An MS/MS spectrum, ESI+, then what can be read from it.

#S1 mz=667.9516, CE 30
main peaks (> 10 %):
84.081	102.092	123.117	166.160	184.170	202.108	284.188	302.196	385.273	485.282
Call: Fragments with one fitting formula: 166.160 C11H20N+, 123.117 C9H15+, 102.092 C5H12NO+, 84.081 C5H10N+. The spectrum may be mixed. RT 257 s.

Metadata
Species: Thermus thermophilus
Mass spectrometer: Thermo Orbitrap Exploris 120
Material: sterilized milk culture
Treatment: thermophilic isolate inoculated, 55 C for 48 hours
Group: thermophile
Strain: isolate AR1
Method: positive ion mode
Sample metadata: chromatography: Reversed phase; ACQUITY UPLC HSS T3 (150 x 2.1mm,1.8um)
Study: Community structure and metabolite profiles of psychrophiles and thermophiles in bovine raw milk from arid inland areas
